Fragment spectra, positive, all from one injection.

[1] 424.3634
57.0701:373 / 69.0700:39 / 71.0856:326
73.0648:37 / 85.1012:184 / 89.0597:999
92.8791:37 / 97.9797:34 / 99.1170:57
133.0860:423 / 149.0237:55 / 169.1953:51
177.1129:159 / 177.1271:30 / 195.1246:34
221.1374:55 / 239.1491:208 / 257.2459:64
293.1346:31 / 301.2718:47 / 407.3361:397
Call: Likely Laureth-5, CCCCCCCCCCCCOCCOCCOCCOCCOCCO or a close isomer (C22H46O6, [M+NH4]+). Likely class: Organooxygen compounds. Confidence 0.74. Eluted at 8.3 min.
Structure candidates for C22H46O6 [M+NH4]+, most likely first: Laureth-5, CCCCCCCCCCCCOCCOCCOCCOCCOCCO (74%) | something else (26%)
Peak assignments: 57.0701: C4H9+ | 71.0856: C5H11+ | 85.1012: C6H13+ | 99.1170: C7H15+ | 169.1953: C12H25+ | 239.1491: C10H23O6+ | 407.3361: C22H47O6+

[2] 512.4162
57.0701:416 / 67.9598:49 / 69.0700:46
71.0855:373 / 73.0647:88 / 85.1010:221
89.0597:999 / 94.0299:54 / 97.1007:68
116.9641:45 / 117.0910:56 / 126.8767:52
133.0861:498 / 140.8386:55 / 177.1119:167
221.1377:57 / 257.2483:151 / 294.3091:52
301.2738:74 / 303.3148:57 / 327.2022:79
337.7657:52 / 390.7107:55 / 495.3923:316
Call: [M+NH4]+ of C26H54O8; a weak lead is Dodecylheptaglycol, CCCCCCCCCCCCOCCOCCOCCOCCOCCOCCOCCO or something close to it. Likely class: Organooxygen compounds. Confidence 0.52. Eluted at 8.3 min.
Structure candidates for C26H54O8 [M+NH4]+, most likely first: Dodecylheptaglycol, CCCCCCCCCCCCOCCOCCOCCOCCOCCOCCOCCO (52%) | something else (48%)
Peak assignments: 57.0701: C4H9+ | 69.0700: C5H9+ | 71.0855: C5H11+ | 73.0647: C4H9O+ | 85.1010: C6H13+ | 89.0597: C4H9O2+ | 97.1007: C7H13+ | 117.0910: C6H13O2+ | 133.0861: C6H13O3+ | 177.1119: C8H17O4+ | 221.1377: C10H21O5+ | 257.2483: C16H33O2+ | 327.2022: C14H31O8+

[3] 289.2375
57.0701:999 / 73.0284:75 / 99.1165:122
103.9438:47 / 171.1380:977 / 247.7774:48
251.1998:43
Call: [M+H]+ of C16H32O4; best candidate, uncertain: 2-(2-butoxyethoxy)ethyl 2-ethylhexanoate, CCCCOCCOCCOC(=O)C(CC)CCCC. Likely class: Fatty Acyls. Confidence 0.52. Eluted at 8.1 min.
Structure candidates for C16H32O4 [M+H]+, most likely first: 2-(2-butoxyethoxy)ethyl 2-ethylhexanoate, CCCCOCCOCCOC(=O)C(CC)CCCC (52%) | something else (48%)
Peak assignments: 57.0701: C4H9+ | 73.0284: C3H5O2+ | 99.1165: C7H15+ | 171.1380: C10H19O2+

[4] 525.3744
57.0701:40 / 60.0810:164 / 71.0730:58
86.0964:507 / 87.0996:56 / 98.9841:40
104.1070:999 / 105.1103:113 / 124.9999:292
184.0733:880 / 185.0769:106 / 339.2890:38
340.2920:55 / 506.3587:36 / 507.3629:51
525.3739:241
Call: Composition C26H55NO7P+; not identified further. Likely class: Glycerophospholipids. The selected precursor is its M+1 isotope peak. Confidence 0.97. Eluted at 8.2 min.

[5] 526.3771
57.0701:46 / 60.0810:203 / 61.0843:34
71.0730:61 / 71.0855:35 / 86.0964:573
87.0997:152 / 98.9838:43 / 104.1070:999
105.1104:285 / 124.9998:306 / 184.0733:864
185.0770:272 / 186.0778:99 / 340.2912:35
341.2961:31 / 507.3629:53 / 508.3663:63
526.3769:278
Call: Tentative composition C26H55NO7P+. The selected precursor is its M+2 isotope peak. Confidence 0.60. Eluted at 8.2 min.

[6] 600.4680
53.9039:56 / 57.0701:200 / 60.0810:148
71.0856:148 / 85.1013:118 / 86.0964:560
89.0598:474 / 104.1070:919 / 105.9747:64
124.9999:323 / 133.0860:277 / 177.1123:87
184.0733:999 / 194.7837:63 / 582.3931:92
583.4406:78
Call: Low-mass fragments fit 133.0860 C6H13O3+, 104.1070 C5H14NO+, 89.0598 C4H9O2+, 86.0964 C5H12N+, 85.1013 C6H13+, 71.0856 C5H11+, 60.0810 C3H10N+, 57.0701 C4H9+. Often a marker: 133.0860 (polyethylene glycol unit), 104.1070 (choline), 89.0598 (polyethylene glycol unit); isomers are possible. Formula: undetermined. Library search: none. Eluted at 8.2 min.

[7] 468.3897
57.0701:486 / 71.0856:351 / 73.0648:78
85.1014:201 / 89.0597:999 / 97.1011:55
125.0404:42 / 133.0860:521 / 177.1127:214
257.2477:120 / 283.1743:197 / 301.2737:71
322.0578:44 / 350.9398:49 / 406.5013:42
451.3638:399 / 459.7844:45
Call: [M+NH4]+ of C24H50O7; a weak lead is Hexaethylene glycol monododecyl ether, CCCCCCCCCCCCOCCOCCOCCOCCOCCOCCO or something close to it. Likely class: Organooxygen compounds. Confidence 0.56. Eluted at 8.3 min.
Structure candidates for C24H50O7 [M+NH4]+, most likely first: Hexaethylene glycol monododecyl ether, CCCCCCCCCCCCOCCOCCOCCOCCOCCOCCO (56%) | something else (44%)
Peak assignments: 57.0701: C4H9+ | 71.0856: C5H11+ | 73.0648: C4H9O+ | 85.1014: C6H13+ | 97.1011: C7H13+ | 257.2477: C16H33O2+ | 283.1743: C12H27O7+ | 451.3638: C24H51O7+

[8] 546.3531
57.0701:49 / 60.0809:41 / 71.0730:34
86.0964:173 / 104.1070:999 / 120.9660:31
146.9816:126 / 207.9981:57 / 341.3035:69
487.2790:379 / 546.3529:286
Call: Ion C26H54NNaO7P+, likely [M+Na]+ of C26H54NO7P; structure open. Likely class: Glycerophospholipids. Confidence 0.97. Eluted at 8.2 min.
Peak assignments: 57.0701: C4H9+ | 60.0809: C3H10N+ | 86.0964: C5H12N+ | 104.1070: C5H14NO+ | 146.9816: C2H5NaO4P+ | 207.9981: C3H8NNaO6P+ | 487.2790: C23H45NaO7P+ | 546.3529: precursor

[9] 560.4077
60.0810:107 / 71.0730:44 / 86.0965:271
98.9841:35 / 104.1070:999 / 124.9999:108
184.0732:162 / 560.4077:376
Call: Ion C30H59NO6P+, likely [M+H]+ of C30H58NO6P; structure open. Likely class: Glycerophospholipids. Confidence 0.97. Eluted at 8.2 min.
Peak assignments: 60.0810: C3H10N+ | 86.0965: C5H12N+ | 104.1070: C5H14NO+ | 124.9999: C2H6O4P+ | 184.0732: C5H15NO4P+ | 560.4077: precursor

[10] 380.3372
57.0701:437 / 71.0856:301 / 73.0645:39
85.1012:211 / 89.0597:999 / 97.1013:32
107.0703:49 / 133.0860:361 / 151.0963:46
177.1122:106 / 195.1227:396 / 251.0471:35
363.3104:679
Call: Likely 3,6,9,12-Tetraoxatetracosan-1-ol, CCCCCCCCCCCCOCCOCCOCCOCCO or a close isomer (C20H42O5, [M+NH4]+). Likely class: Organooxygen compounds. Confidence 0.79. Eluted at 8.3 min.
Structure candidates for C20H42O5 [M+NH4]+, most likely first: 3,6,9,12-Tetraoxatetracosan-1-ol, CCCCCCCCCCCCOCCOCCOCCOCCO (79%) | 2-[2-[2-[2-(5-methylundecoxy)ethoxy]ethoxy]ethoxy]ethanol, CCCCCCC(C)CCCCOCCOCCOCCOCCO (5%) | something else (16%)
Peak assignments: 57.0701: C4H9+ | 71.0856: C5H11+ | 85.1012: C6H13+ | 107.0703: C4H11O3+ | 151.0963: C6H15O4+ | 195.1227: C8H19O5+ | 363.3104: C20H43O5+

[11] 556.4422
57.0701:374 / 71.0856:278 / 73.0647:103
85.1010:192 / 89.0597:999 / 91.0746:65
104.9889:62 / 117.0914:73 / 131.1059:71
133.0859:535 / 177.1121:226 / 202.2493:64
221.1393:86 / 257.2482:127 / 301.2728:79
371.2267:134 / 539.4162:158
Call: Likely Octaethylene glycol monododecyl ether, CCCCCCCCCCCCOCCOCCOCCOCCOCCOCCOCCOCCO or a close isomer (C28H58O9, [M+NH4]+). Likely class: Organooxygen compounds. Confidence 0.72. Eluted at 8.3 min.
Structure candidates for C28H58O9 [M+NH4]+, most likely first: Octaethylene glycol monododecyl ether, CCCCCCCCCCCCOCCOCCOCCOCCOCCOCCOCCOCCO (72%) | something else (28%)
Peak assignments: 57.0701: C4H9+ | 71.0856: C5H11+ | 73.0647: C4H9O+ | 85.1010: C6H13+ | 89.0597: C4H9O2+ | 91.0746: C4H11O2+ | 117.0914: C6H13O2+ | 131.1059: C7H15O2+ | 133.0859: C6H13O3+ | 177.1121: C8H17O4+ | 221.1393: C10H21O5+ | 257.2482: C16H33O2+ | 301.2728: C18H37O3+ | 371.2267: C16H35O9+ | 539.4162: C28H59O9+

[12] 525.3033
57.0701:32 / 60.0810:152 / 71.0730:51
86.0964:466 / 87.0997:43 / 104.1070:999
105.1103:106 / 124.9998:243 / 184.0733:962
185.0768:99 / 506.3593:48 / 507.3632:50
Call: Probably LPS 18:1, C24H46NO9P, as [M+H]+. The selected precursor is its M+1 isotope peak. Confidence 0.81. Eluted at 8.2 min.

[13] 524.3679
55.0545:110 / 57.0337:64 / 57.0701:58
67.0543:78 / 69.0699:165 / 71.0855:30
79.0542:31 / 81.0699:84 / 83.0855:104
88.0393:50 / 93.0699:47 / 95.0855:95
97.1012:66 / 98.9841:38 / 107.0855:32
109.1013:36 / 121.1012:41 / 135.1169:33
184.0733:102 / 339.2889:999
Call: Low-mass fragments fit 97.1012 C7H13+, 95.0855 C7H11+, 88.0393 C3H6NO2+, 83.0855 C6H11+, 81.0699 C6H9+, 69.0699 C5H9+, 67.0543 C5H7+, 57.0701 C4H9+, 57.0337 C3H5O+, 55.0545 C4H7+. Formula: undetermined. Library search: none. Eluted at 8.1 min.

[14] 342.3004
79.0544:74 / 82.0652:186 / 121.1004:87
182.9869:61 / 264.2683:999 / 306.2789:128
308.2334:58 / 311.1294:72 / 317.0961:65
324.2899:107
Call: A weak lead: Cer 20:1;O2, C20H39NO3, [M+H]+. Confidence 0.59. Eluted at 8.0 min.
Peak assignments: 79.0544: C6H7+ | 82.0652: C5H8N+ | 121.1004: C9H13+ | 264.2683: C18H34N+ | 306.2789: C20H36NO+ | 324.2899: C20H38NO2+

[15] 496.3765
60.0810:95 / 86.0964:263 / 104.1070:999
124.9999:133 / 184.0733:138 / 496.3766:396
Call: A weak lead: LPC O-17:0, C25H54NO6P, [M+H]+. Confidence 0.67. Eluted at 8.0 min.
Peak assignments: 60.0810: C3H10N+ | 86.0964: C5H12N+ | 104.1070: C5H14NO+ | 124.9999: C2H6O4P+ | 184.0733: C5H15NO4P+ | 496.3766: precursor

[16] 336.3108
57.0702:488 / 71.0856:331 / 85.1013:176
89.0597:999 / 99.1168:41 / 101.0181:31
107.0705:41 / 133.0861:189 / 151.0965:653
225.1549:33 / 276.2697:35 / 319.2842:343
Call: Likely Triethylene Glycol Monododecyl Ether, CCCCCCCCCCCCOCCOCCOCCO or a close isomer (C18H38O4, [M+NH4]+). Likely class: Organooxygen compounds. Confidence 0.79. Eluted at 8.3 min.
Structure candidates for C18H38O4 [M+NH4]+, most likely first: Triethylene Glycol Monododecyl Ether, CCCCCCCCCCCCOCCOCCOCCO (79%) | 2-[2-[2-(10-methylundecoxy)ethoxy]ethoxy]ethanol, CC(C)CCCCCCCCCOCCOCCOCCO (3%) | something else (18%)
Peak assignments: 57.0702: C4H9+ | 71.0856: C5H11+ | 85.1013: C6H13+ | 99.1168: C7H15+ | 107.0705: C4H11O3+ | 151.0965: C6H15O4+ | 319.2842: C18H39O4+

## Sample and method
Sample origin: Homo sapiens
Acquired on: Q Exactive
Treatment: after Trikafta
Clinical group: cystic fibrosis
Data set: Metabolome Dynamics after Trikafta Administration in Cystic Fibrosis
